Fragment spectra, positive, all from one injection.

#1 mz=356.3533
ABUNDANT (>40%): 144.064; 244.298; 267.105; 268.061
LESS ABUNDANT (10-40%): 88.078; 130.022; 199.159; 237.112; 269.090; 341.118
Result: Best ion formula, uncertain: C22H46NO2+. Some main peaks are unassigned, so the spectrum may be mixed. Elutes at 21.4 min.

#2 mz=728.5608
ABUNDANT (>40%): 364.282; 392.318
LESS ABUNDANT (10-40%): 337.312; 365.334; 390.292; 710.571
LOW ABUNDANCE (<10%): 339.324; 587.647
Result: Likely the lipid PE 36:1 (C41H80NO8P, [M+H-H2O]+). A better scan would help confirm this. (p = 0.75). Elutes at 22.2 min.
Annotated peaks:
337.312 C22H41O2+
392.318 C24H42NO3+

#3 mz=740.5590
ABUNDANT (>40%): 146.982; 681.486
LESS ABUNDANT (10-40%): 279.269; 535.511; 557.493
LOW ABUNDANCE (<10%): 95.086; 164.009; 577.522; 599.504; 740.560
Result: Likely formula C40H80NO7P ([M+Na]+, ion C40H80NNaO7P+). Class: Glycerophospholipids. (p = 0.88). Elutes at 21.4 min.
Annotated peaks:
95.086 C7H11+
146.982 C2H5NaO4P+
164.009 C2H8NNaO4P+
279.269 C19H35O+
535.511 C35H67O3+
557.493 C35H66NaO3+
577.522 C37H69O4+
681.486 C37H71NaO7P+ (loss of C3H9N)
740.560 C40H80NNaO7P+ precursor

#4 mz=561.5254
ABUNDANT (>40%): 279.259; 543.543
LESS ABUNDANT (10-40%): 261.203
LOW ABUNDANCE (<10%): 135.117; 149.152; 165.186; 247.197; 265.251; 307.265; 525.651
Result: Best ion formula, uncertain: C37H69O3+. A better scan would help confirm this. Some main peaks are unassigned, so the spectrum may be mixed. Elutes at 21.9 min.

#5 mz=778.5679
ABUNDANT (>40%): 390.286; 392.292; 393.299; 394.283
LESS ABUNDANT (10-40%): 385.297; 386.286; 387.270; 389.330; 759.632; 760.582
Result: Best ion formula, uncertain: C45H79NO7P+. What was isolated is the M+2 isotope of that ion. Elutes at 21.6 min.

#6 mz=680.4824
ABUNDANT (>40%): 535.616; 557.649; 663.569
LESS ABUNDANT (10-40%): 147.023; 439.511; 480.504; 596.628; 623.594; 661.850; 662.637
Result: Best ion formula, uncertain: C42H67NO4P+. Another ion of the same compound would help confirm this. Some main peaks are unassigned, so the spectrum may be mixed. Elutes at 21.4 min.

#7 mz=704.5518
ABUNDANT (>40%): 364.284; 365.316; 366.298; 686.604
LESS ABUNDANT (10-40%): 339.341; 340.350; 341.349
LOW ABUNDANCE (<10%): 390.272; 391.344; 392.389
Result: Best ion formula, uncertain: C39H77NO7P+. What was isolated is the M+2 isotope of that ion. Elutes at 21.9 min.

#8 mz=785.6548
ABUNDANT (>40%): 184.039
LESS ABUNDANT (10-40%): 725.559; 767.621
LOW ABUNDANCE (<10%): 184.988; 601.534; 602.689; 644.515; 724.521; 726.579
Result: Best ion formula, uncertain: C45H90N2O6P+. A better scan would help confirm this. Elutes at 22.3 min.

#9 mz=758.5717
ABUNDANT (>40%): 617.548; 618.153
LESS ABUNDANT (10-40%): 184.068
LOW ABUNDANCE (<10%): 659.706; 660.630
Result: Best ion formula, uncertain: C42H81NO8P+. A better scan would help confirm this. Some main peaks are unassigned, so the spectrum may be mixed. Elutes at 21.9 min.

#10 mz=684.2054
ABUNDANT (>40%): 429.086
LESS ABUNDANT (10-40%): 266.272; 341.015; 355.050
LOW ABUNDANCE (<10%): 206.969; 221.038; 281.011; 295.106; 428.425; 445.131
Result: Reads as siloxane background ion. A better scan would help confirm this. (p = 0.93). Elutes at 21.9 min.

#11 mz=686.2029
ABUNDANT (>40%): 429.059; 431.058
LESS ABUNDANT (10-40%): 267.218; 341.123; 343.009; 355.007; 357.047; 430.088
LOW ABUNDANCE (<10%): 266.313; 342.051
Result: Reads as siloxane background ion. A better scan would help confirm this. (p = 0.93). Elutes at 21.9 min.

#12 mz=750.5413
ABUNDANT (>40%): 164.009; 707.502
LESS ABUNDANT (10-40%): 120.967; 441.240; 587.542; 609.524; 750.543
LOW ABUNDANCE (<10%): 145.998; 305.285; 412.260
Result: A weak lead: PE O-36:3, C41H78NO7P, [M+Na]+. Another ion of the same compound would help confirm this. (p = 0.55). Elutes at 22.1 min.
Annotated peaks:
145.998 C2H6NNaO3P+
164.009 C2H8NNaO4P+
305.285 C21H37O+
412.260 C20H40NNaO4P+
441.240 C21H39NaO6P+
587.542 C39H71O3+
707.502 C39H73NaO7P+ (loss of C2H5N)
750.543 C41H78NNaO7P+ precursor

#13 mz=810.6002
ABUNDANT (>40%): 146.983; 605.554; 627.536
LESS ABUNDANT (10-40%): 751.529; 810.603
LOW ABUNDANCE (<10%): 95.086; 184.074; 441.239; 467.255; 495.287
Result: The ion is C44H86NNaO8P+. A better scan would help confirm this. (p = 0.92). Elutes at 22.2 min.
Annotated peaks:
146.983 C2H5NaO4P+
605.554 C39H73O4+
751.529 C41H77NaO8P+ (loss of C3H9N)
810.603 C44H86NNaO8P+ precursor

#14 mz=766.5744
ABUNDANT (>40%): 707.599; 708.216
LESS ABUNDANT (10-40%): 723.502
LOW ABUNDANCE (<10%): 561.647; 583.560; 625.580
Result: Best ion formula, uncertain: C44H81NO7P+. A better scan would help confirm this. Elutes at 21.5 min.

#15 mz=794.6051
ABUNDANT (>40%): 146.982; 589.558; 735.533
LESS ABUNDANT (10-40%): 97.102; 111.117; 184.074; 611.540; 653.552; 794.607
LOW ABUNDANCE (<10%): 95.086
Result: A weak lead: PC O-36:2, C44H86NO7P, [M+Na]+. (p = 0.65). Elutes at 21.8 min.
Annotated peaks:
95.086 C7H11+
97.102 C7H13+
111.117 C8H15+
146.982 C2H5NaO4P+
589.558 C39H73O3+
611.540 C39H72NaO3+
735.533 C41H77NaO7P+ (loss of C3H9N)
794.607 C44H86NNaO7P+ precursor

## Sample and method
Sample origin: Homo sapiens
Acquired on: LTQ Orbitrap Velos
Material: cells
Strain: HEK293T
Time: 48 h
Dataset: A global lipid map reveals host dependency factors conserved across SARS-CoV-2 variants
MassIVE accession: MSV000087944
